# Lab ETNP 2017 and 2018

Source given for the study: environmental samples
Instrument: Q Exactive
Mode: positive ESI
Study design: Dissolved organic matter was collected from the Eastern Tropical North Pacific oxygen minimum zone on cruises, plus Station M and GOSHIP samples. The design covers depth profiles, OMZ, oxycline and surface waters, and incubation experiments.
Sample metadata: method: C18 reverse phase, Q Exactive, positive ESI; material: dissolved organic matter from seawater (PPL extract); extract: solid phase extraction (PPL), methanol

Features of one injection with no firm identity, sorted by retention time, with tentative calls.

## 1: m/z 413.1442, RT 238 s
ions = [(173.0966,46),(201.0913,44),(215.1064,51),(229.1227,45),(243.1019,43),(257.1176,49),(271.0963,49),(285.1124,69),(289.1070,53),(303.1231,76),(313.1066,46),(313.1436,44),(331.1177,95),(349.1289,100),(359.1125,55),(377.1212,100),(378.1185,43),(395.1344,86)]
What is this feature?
C19H25O10+; most likely C19H24O10 as [M+H]+. No structure assigned. Estimated probability 0.96.
Peak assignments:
- 173.0966 C12H13O+
- 201.0913 C13H13O2+
- 215.1064 C14H15O2+
- 229.1227 C15H17O2+
- 243.1019 C15H15O3+
- 257.1176 C16H17O3+
- 271.0963 C16H15O4+
- 285.1124 C17H17O4+
- 289.1070 C16H17O5+
- 303.1231 C17H19O5+
- 313.1066 C18H17O5+
- 331.1177 C18H19O6+
- 349.1289 C18H21O7+
- 359.1125 C19H19O7+
- 395.1344 C19H23O9+

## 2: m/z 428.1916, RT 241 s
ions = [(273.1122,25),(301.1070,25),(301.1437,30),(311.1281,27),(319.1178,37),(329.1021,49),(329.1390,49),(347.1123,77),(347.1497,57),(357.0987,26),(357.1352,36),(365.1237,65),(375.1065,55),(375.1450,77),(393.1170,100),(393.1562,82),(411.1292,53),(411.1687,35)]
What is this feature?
C20H30NO9+; most likely C20H26O9 as [M+NH4]+. No structure assigned. Estimated probability 0.96.
Peak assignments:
- 301.1070 C17H17O5+
- 301.1437 C18H21O4+
- 311.1281 C19H19O4+
- 319.1178 C17H19O6+
- 329.1021 C18H17O6+
- 329.1390 C19H21O5+
- 347.1123 C18H19O7+
- 347.1497 C19H23O6+
- 365.1237 C18H21O8+
- 375.1450 C20H23O7+

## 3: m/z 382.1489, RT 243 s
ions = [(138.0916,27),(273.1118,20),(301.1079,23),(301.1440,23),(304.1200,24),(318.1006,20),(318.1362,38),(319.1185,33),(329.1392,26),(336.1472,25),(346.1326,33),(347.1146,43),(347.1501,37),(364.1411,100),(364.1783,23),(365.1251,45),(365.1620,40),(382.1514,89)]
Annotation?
Tentative composition C18H24NO8+. A better scan would help confirm this.

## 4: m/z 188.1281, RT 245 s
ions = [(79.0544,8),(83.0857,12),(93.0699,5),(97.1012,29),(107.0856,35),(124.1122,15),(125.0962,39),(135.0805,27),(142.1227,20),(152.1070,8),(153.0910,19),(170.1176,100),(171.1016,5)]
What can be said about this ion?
[M+H]+ of C9H17NO3; best candidate, uncertain: 9-amino-9-oxononanoic acid, NC(=O)CCCCCCCC(=O)O. Class: Fatty Acyls. Estimated probability 0.53.
Possible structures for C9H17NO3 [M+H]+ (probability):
- 0.53 9-amino-9-oxononanoic acid, NC(=O)CCCCCCCC(=O)O
- 0.07 8-amino-7-oxononanoic acid, CC(N)C(=O)CCCCCC(=O)O
- 0.05 8-amino-2-methyl-8-oxooctanoic acid, CC(CCCCCC(N)=O)C(=O)O
- 0.35 other
Peak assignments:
- 79.0544 C6H7+
- 83.0857 C6H11+
- 93.0699 C7H9+
- 97.1012 C7H13+
- 107.0856 C8H11+
- 124.1122 C8H14N+
- 125.0962 C8H13O+
- 135.0805 C9H11O+
- 142.1227 C8H16NO+
- 152.1070 C9H14NO+
- 153.0910 C9H13O2+
- 170.1176 C9H16NO2+
- 171.1016 C9H15O3+

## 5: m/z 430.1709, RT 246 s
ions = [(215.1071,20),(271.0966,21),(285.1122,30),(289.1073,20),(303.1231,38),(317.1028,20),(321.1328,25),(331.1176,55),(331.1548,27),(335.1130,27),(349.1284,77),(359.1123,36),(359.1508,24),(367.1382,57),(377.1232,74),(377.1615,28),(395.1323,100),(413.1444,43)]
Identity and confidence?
C19H28NO10+; most likely C19H24O10 as [M+NH4]+. No structure assigned. Estimated probability 0.97.
Peak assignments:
- 215.1071 C14H15O2+
- 271.0966 C16H15O4+
- 285.1122 C17H17O4+
- 289.1073 C16H17O5+
- 303.1231 C17H19O5+
- 317.1028 C17H17O6+
- 321.1328 C17H21O6+
- 331.1176 C18H19O6+
- 335.1130 C17H19O7+
- 349.1284 C18H21O7+
- 359.1123 C19H19O7+
- 367.1382 C18H23O8+
- 377.1232 C19H21O8+
- 413.1444 C19H25O10+

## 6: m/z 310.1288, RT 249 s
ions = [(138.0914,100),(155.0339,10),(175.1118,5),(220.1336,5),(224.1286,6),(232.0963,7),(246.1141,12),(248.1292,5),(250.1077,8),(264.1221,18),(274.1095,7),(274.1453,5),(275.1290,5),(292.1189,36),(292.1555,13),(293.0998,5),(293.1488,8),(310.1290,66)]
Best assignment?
C15H20NO6+; most likely C15H19NO6 as [M+H]+. No structure assigned. Estimated probability 0.90.
Peak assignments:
- 138.0914 C8H12NO+
- 155.0339 C7H7O4+
- 175.1118 C12H15O+
- 220.1336 C13H18NO2+
- 224.1286 C12H18NO3+
- 232.0963 C13H14NO3+
- 248.1292 C14H18NO3+
- 250.1077 C13H16NO4+
- 292.1189 C15H18NO5+
- 310.1290 precursor

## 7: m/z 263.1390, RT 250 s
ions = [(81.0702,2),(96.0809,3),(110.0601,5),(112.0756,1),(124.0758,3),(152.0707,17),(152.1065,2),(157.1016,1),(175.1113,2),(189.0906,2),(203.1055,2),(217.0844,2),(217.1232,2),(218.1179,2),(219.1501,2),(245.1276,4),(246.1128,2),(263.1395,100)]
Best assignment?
Composition C14H19N2O3+; not identified further. A better scan would help confirm this. Estimated probability 0.94.
Peak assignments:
- 81.0702 C6H9+
- 96.0809 C6H10N+
- 110.0601 C6H8NO+
- 112.0756 C6H10NO+
- 124.0758 C7H10NO+
- 152.0707 C8H10NO2+
- 152.1065 C9H14NO+
- 157.1016 C12H13+
- 175.1113 C12H15O+
- 189.0906 C12H13O2+
- 218.1179 C13H16NO2+
- 219.1501 C13H19N2O+
- 246.1128 C14H16NO3+
- 263.1395 precursor

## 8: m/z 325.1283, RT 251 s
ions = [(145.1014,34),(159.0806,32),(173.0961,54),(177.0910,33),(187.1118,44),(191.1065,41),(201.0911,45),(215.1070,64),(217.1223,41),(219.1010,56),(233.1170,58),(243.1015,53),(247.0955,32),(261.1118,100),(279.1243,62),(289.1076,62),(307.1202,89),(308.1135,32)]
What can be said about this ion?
Losses from the precursor: 2 H2O to 289.1076, CH2O2 + H2O to 261.1118. Fragments with one fitting formula: 145.1014 C11H13+. No formula scored well. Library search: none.

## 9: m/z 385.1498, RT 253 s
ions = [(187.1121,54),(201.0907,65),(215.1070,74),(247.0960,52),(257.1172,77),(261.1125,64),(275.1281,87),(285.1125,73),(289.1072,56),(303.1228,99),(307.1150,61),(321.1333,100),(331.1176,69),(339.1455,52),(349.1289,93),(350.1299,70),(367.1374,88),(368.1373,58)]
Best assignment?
C18H25O9+; most likely C18H24O9 as [M+H]+. No structure assigned. Estimated probability 0.82.
Peak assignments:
- 187.1121 C13H15O+
- 201.0907 C13H13O2+
- 215.1070 C14H15O2+
- 247.0960 C14H15O4+
- 257.1172 C16H17O3+
- 261.1125 C15H17O4+
- 275.1281 C16H19O4+
- 285.1125 C17H17O4+
- 289.1072 C16H17O5+
- 303.1228 C17H19O5+
- 321.1333 C17H21O6+
- 331.1176 C18H19O6+
- 349.1289 C18H21O7+

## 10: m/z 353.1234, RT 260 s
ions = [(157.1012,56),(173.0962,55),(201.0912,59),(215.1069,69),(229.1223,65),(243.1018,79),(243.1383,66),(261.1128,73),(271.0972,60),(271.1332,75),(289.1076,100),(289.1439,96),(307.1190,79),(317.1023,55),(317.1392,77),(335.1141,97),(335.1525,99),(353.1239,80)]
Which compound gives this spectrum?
C17H21O8+; most likely C17H20O8 as [M+H]+. No structure assigned. Estimated probability 0.89.
Peak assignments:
- 157.1012 C12H13+
- 173.0962 C12H13O+
- 201.0912 C13H13O2+
- 215.1069 C14H15O2+
- 229.1223 C15H17O2+
- 243.1018 C15H15O3+
- 261.1128 C15H17O4+
- 271.0972 C16H15O4+
- 289.1076 C16H17O5+
- 317.1023 C17H17O6+
- 353.1239 precursor

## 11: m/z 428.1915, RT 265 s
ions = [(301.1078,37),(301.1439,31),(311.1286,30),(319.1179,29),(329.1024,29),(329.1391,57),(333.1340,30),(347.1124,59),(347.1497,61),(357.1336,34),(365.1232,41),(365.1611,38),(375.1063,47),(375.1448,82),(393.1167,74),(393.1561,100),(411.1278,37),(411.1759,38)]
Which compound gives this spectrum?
C20H30NO9+; most likely C20H26O9 as [M+NH4]+. No structure assigned. Estimated probability 0.96.
Peak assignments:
- 301.1078 C17H17O5+
- 301.1439 C18H21O4+
- 311.1286 C19H19O4+
- 319.1179 C17H19O6+
- 329.1024 C18H17O6+
- 329.1391 C19H21O5+
- 333.1340 C18H21O6+
- 347.1124 C18H19O7+
- 347.1497 C19H23O6+
- 357.1336 C20H21O6+
- 365.1232 C18H21O8+
- 375.1448 C20H23O7+

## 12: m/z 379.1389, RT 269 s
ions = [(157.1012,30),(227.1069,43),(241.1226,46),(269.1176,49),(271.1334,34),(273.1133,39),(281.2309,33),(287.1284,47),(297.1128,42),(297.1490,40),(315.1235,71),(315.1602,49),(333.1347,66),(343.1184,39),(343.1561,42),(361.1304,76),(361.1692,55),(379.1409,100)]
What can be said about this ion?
Composition C19H23O8+; not identified further. Estimated probability 0.98.
Peak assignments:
- 157.1012 C12H13+
- 227.1069 C15H15O2+
- 241.1226 C16H17O2+
- 269.1176 C17H17O3+
- 271.1334 C17H19O3+
- 273.1133 C16H17O4+
- 287.1284 C17H19O4+
- 297.1128 C18H17O4+
- 315.1235 C18H19O5+
- 343.1184 C19H19O6+
- 379.1409 precursor

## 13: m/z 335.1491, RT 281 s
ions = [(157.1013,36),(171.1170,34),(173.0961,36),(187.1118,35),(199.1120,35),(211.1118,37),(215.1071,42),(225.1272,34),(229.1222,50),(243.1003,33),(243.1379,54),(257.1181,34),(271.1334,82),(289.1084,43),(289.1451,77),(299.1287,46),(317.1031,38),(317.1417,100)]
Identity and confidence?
Losses from the precursor: 2 H2O to 299.1287, C2H6O to 289.1084, CH2O2 + H2O to 271.1334, C6H10O5 to 173.0961. Fragments with one fitting formula: 171.1170 C13H15+, 157.1013 C12H13+. No formula scored well. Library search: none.

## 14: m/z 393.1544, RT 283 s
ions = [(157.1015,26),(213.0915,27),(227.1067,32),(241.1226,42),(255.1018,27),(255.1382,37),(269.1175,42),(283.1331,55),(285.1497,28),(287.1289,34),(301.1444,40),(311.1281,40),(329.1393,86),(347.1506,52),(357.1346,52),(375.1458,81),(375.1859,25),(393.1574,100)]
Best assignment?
Losses from the precursor: 2 H2O to 357.1346, CH2O2 + H2O to 329.1393, C6H12O6 to 213.0915. Fragments with one fitting formula: 157.1015 C12H13+. No formula scored well. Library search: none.

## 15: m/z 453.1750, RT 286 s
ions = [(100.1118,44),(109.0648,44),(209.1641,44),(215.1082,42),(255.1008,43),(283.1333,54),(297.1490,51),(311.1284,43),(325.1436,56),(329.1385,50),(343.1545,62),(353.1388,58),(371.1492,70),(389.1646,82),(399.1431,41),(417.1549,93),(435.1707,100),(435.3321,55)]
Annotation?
Reads as metal adduct ion. Estimated probability 0.57.
